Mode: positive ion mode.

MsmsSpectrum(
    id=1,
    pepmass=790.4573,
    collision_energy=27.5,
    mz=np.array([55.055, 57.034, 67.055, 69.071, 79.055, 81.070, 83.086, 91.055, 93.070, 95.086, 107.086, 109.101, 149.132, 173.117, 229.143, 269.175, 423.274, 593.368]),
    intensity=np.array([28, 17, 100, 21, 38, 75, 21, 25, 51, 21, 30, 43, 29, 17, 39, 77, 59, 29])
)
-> C39H68NO15+; most likely C39H64O15 as [M+NH4]+. No structure assigned. Confidence 0.77.
Peaks:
- 55.055 = C4H7+
- 57.034 = C3H5O+
- 67.055 = C5H7+
- 69.071 = C5H9+
- 79.055 = C6H7+
- 81.070 = C6H9+
- 83.086 = C6H11+
- 91.055 = C7H7+
- 93.070 = C7H9+
- 95.086 = C7H11+
- 107.086 = C8H11+
- 109.101 = C8H13+
- 149.132 = C11H17+
- 173.117 = C9H17O3+
- 229.143 = C12H21O4+
- 269.175 = C15H25O4+
- 423.274 = C24H39O6+
- 593.368 = C33H53O9+

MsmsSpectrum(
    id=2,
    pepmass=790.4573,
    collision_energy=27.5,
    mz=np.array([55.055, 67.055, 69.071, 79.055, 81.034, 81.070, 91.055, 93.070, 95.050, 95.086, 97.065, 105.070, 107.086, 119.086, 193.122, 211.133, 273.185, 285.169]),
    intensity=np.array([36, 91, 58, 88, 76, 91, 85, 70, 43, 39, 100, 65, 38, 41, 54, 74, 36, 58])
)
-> By mass alone: 119.086 C9H11+, 107.086 C8H11+, 105.070 C8H9+, 97.065 C6H9O+, 95.086 C7H11+, 95.050 C6H7O+, 93.070 C7H9+, 91.055 C7H7+.

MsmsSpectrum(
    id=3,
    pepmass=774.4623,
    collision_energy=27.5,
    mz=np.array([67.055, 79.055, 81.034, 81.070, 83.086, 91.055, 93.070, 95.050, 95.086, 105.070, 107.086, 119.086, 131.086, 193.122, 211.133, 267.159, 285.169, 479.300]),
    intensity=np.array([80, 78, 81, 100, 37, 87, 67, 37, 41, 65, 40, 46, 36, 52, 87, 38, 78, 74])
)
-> C39H68NO14+; most likely C39H64O14 as [M+NH4]+. No structure assigned. Confidence 0.81.
Peaks:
- 67.055 = C5H7+
- 79.055 = C6H7+
- 81.034 = C5H5O+
- 81.070 = C6H9+
- 83.086 = C6H11+
- 91.055 = C7H7+
- 93.070 = C7H9+
- 95.050 = C6H7O+
- 95.086 = C7H11+
- 105.070 = C8H9+
- 107.086 = C8H11+
- 119.086 = C9H11+
- 131.086 = C10H11+
- 193.122 = C12H17O2+
- 211.133 = C12H19O3+
- 267.159 = C15H23O4+
- 285.169 = C15H25O5+
- 479.300 = C27H43O7+

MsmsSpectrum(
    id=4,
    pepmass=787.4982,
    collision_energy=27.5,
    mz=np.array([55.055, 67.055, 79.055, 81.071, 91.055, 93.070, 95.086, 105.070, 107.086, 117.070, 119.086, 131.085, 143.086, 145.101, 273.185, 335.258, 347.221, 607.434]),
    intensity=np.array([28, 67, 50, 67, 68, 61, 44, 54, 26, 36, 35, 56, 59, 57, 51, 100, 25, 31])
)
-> Mass differences fit C6H12O6 to 607.434. By mass alone: 145.101 C11H13+, 143.086 C11H11+, 131.085 C10H11+, 119.086 C9H11+, 117.070 C9H9+, 107.086 C8H11+, 105.070 C8H9+, 95.086 C7H11+, 93.070 C7H9+, 91.055 C7H7+.

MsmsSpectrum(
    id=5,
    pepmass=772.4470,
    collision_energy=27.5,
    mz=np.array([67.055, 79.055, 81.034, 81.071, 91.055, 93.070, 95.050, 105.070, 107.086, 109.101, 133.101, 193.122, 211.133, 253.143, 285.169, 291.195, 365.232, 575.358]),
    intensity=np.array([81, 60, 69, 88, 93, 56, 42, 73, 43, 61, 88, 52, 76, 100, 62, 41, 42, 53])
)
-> C39H66NO14+; most likely C39H62O14 as [M+NH4]+. No structure assigned. Confidence 0.81.
Peaks:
- 67.055 = C5H7+
- 79.055 = C6H7+
- 81.034 = C5H5O+
- 81.071 = C6H9+
- 91.055 = C7H7+
- 93.070 = C7H9+
- 95.050 = C6H7O+
- 105.070 = C8H9+
- 107.086 = C8H11+
- 109.101 = C8H13+
- 133.101 = C10H13+
- 193.122 = C12H17O2+
- 211.133 = C12H19O3+
- 253.143 = C14H21O4+
- 285.169 = C15H25O5+
- 291.195 = C18H27O3+
- 365.232 = C21H33O5+
- 575.358 = C33H51O8+

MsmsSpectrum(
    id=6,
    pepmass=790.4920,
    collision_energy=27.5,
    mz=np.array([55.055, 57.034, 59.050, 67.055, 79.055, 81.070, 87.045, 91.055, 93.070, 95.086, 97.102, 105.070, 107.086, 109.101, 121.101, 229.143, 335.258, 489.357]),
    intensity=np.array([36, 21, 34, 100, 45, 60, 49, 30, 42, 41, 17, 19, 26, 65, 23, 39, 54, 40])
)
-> By mass alone: 121.101 C9H13+, 109.101 C8H13+, 107.086 C8H11+, 105.070 C8H9+, 97.102 C7H13+, 95.086 C7H11+, 93.070 C7H9+, 91.055 C7H7+, 87.045 C4H7O2+.

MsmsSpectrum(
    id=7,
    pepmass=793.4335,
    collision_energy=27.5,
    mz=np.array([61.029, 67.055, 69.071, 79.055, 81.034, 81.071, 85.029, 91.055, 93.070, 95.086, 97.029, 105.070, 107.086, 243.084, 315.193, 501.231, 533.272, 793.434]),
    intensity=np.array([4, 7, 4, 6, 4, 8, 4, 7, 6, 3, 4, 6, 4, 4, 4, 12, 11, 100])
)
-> By mass alone: 107.086 C8H11+, 105.070 C8H9+, 95.086 C7H11+, 93.070 C7H9+, 91.055 C7H7+.

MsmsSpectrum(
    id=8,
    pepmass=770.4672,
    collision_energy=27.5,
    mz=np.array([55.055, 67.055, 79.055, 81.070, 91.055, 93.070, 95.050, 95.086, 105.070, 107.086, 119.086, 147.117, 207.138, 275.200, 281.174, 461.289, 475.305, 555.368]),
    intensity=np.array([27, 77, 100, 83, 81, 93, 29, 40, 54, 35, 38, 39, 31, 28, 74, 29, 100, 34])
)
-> By mass alone: 147.117 C11H15+, 119.086 C9H11+, 107.086 C8H11+, 105.070 C8H9+, 95.086 C7H11+, 95.050 C6H7O+, 93.070 C7H9+, 91.055 C7H7+.

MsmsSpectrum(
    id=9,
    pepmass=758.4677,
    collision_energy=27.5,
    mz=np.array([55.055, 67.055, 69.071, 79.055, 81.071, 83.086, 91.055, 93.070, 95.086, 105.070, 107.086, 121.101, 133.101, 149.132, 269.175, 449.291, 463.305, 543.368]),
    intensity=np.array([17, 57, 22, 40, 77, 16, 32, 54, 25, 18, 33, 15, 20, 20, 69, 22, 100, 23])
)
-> Ion formula probably C39H68NO13+. Confidence 0.59.
Peaks:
- 55.055 = C4H7+
- 67.055 = C5H7+
- 69.071 = C5H9+
- 79.055 = C6H7+
- 81.071 = C6H9+
- 83.086 = C6H11+
- 91.055 = C7H7+
- 93.070 = C7H9+
- 95.086 = C7H11+
- 105.070 = C8H9+
- 107.086 = C8H11+
- 121.101 = C9H13+
- 133.101 = C10H13+
- 149.132 = C11H17+
- 269.175 = C15H25O4+
- 449.291 = C26H41O6+
- 463.305 = C27H43O6+

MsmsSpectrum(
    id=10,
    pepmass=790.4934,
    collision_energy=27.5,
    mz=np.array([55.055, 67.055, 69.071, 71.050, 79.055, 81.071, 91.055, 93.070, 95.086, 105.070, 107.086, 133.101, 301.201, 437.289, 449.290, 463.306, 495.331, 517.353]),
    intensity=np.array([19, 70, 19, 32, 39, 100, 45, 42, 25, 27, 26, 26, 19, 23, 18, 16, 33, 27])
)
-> By mass alone: 133.101 C10H13+, 107.086 C8H11+, 105.070 C8H9+, 95.086 C7H11+, 93.070 C7H9+, 91.055 C7H7+.

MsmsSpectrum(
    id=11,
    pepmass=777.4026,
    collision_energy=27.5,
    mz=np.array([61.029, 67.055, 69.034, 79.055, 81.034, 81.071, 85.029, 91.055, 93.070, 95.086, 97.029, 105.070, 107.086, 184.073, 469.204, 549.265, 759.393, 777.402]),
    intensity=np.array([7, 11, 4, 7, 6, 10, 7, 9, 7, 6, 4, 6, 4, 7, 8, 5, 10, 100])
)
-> Mass differences fit H2O to 759.393. By mass alone: 107.086 C8H11+, 105.070 C8H9+, 95.086 C7H11+.

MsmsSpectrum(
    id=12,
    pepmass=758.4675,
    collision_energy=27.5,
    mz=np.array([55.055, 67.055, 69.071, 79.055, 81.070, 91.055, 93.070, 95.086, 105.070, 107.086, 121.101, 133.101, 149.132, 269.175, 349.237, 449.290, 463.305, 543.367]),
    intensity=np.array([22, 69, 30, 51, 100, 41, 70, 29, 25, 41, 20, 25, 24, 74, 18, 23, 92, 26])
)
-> Ion formula probably C39H68NO13+. Confidence 0.59.
Peaks:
- 55.055 = C4H7+
- 67.055 = C5H7+
- 69.071 = C5H9+
- 79.055 = C6H7+
- 81.070 = C6H9+
- 91.055 = C7H7+
- 93.070 = C7H9+
- 95.086 = C7H11+
- 105.070 = C8H9+
- 107.086 = C8H11+
- 121.101 = C9H13+
- 133.101 = C10H13+
- 149.132 = C11H17+
- 269.175 = C15H25O4+
- 349.237 = C21H33O4+
- 449.290 = C26H41O6+
- 463.305 = C27H43O6+

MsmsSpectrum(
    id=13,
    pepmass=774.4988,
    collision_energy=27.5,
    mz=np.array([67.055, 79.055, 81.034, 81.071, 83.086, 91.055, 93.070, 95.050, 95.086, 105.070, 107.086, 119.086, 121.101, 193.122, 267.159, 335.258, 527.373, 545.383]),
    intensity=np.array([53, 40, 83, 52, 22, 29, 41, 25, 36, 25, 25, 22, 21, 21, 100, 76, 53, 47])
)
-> By mass alone: 121.101 C9H13+, 119.086 C9H11+, 107.086 C8H11+, 105.070 C8H9+, 95.086 C7H11+, 95.050 C6H7O+, 93.070 C7H9+, 91.055 C7H7+.

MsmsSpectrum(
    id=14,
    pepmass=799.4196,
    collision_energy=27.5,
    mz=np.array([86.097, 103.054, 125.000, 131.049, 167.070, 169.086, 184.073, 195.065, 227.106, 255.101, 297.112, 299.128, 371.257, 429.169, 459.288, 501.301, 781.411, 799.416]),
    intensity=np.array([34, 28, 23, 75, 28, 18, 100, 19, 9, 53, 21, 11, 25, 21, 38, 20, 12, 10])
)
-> Mass differences fit H2O to 781.411. By mass alone: 167.070 C9H11O3+, 103.054 C8H7+.

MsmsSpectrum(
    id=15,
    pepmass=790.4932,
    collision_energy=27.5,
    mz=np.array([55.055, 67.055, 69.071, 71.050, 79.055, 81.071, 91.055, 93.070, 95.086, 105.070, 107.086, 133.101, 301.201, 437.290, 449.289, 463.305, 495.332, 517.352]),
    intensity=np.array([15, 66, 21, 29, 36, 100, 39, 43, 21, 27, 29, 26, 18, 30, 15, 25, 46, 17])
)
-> By mass alone: 133.101 C10H13+, 107.086 C8H11+, 105.070 C8H9+, 95.086 C7H11+, 93.070 C7H9+, 91.055 C7H7+.

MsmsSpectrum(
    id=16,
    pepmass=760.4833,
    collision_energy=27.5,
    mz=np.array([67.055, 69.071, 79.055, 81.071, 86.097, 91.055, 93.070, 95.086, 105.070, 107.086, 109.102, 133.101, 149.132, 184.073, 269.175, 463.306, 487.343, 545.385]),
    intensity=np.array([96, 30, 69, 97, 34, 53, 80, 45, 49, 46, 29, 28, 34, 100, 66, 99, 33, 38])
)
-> By mass alone: 149.132 C11H17+, 133.101 C10H13+, 109.102 C8H13+, 107.086 C8H11+, 105.070 C8H9+, 95.086 C7H11+.

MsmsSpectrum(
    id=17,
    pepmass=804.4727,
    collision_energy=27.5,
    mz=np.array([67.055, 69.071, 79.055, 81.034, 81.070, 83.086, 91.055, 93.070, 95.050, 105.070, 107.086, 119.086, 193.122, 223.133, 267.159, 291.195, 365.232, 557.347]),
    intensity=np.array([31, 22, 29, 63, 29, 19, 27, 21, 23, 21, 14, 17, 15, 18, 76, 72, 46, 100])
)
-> By mass alone: 119.086 C9H11+, 107.086 C8H11+, 105.070 C8H9+, 95.050 C6H7O+, 93.070 C7H9+, 91.055 C7H7+, 83.086 C6H11+.

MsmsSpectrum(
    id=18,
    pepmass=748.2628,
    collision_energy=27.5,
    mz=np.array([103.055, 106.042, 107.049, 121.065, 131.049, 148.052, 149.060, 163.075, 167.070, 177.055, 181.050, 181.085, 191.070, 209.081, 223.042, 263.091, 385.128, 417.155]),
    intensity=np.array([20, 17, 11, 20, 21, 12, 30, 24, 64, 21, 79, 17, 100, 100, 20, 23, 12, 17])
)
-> By mass alone: 167.070 C9H11O3+, 121.065 C8H9O+, 107.049 C7H7O+, 103.055 C8H7+. Formula candidates: C36H46NO14S+ 0.27.

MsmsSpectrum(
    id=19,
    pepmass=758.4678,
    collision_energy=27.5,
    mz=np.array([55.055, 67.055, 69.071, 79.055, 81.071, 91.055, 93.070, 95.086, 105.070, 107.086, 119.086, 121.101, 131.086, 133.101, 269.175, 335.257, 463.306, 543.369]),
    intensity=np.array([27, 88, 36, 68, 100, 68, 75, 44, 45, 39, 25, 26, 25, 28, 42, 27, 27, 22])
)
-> Ion formula probably C39H68NO13+. Confidence 0.59.
Peaks:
- 55.055 = C4H7+
- 67.055 = C5H7+
- 69.071 = C5H9+
- 79.055 = C6H7+
- 81.071 = C6H9+
- 91.055 = C7H7+
- 93.070 = C7H9+
- 95.086 = C7H11+
- 105.070 = C8H9+
- 107.086 = C8H11+
- 119.086 = C9H11+
- 121.101 = C9H13+
- 131.086 = C10H11+
- 133.101 = C10H13+
- 269.175 = C15H25O4+
- 335.257 = C21H35O3+
- 463.306 = C27H43O6+

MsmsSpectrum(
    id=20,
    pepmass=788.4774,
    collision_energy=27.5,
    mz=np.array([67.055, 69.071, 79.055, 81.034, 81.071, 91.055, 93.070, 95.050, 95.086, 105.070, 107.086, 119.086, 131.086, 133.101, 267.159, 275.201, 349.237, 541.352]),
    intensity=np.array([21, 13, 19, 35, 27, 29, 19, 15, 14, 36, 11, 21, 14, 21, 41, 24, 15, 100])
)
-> By mass alone: 133.101 C10H13+, 131.086 C10H11+, 119.086 C9H11+, 107.086 C8H11+, 105.070 C8H9+, 95.086 C7H11+, 95.050 C6H7O+, 93.070 C7H9+, 91.055 C7H7+.

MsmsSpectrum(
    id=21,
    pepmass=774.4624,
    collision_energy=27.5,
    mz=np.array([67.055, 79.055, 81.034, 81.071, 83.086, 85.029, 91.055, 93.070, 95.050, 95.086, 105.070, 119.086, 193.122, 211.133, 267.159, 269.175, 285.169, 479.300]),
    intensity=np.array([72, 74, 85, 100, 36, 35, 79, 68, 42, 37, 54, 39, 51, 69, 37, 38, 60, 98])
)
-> C39H68NO14+; most likely C39H64O14 as [M+NH4]+. No structure assigned. Confidence 0.81.
Peaks:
- 67.055 = C5H7+
- 79.055 = C6H7+
- 81.034 = C5H5O+
- 81.071 = C6H9+
- 83.086 = C6H11+
- 85.029 = C4H5O2+
- 91.055 = C7H7+
- 93.070 = C7H9+
- 95.050 = C6H7O+
- 95.086 = C7H11+
- 105.070 = C8H9+
- 119.086 = C9H11+
- 193.122 = C12H17O2+
- 211.133 = C12H19O3+
- 267.159 = C15H23O4+
- 269.175 = C15H25O4+
- 285.169 = C15H25O5+
- 479.300 = C27H43O7+

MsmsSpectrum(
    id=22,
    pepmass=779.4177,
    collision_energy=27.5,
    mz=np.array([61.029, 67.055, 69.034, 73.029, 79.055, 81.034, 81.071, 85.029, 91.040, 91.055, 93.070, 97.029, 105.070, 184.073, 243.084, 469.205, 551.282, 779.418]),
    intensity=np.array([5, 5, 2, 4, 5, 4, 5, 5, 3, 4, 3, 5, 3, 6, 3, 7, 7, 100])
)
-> By mass alone: 97.029 C5H5O2+, 91.055 C7H7+.

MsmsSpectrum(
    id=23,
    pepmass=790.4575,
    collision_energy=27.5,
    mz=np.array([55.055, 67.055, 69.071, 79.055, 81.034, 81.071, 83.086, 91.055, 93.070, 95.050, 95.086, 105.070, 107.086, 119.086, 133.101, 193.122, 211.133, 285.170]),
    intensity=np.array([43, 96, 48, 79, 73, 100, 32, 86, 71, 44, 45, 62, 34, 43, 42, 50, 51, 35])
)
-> By mass alone: 133.101 C10H13+, 119.086 C9H11+, 107.086 C8H11+, 105.070 C8H9+, 95.086 C7H11+, 95.050 C6H7O+, 93.070 C7H9+, 91.055 C7H7+.

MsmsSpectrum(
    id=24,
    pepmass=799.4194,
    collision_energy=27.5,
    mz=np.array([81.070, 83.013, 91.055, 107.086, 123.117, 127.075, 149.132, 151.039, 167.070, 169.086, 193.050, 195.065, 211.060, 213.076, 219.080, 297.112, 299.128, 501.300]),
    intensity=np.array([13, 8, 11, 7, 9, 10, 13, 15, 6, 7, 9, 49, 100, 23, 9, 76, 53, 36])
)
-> By mass alone: 149.132 C11H17+, 127.075 C7H11O2+, 123.117 C9H15+, 107.086 C8H11+, 91.055 C7H7+, 83.013 C4H3O2+.

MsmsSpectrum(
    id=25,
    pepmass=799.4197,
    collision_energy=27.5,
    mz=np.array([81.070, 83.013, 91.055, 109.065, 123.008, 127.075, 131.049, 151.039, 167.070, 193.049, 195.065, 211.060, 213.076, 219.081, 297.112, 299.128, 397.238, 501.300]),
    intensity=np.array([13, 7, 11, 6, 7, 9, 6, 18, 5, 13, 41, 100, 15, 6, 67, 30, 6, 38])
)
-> By mass alone: 167.070 C9H11O3+, 127.075 C7H11O2+, 109.065 C7H9O+.

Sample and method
Source given for the study: Morella rubra
Acquired on: Q Exactive
Data set: Reference metabolome of Morella rubra, several tissues, redundant spectra removed
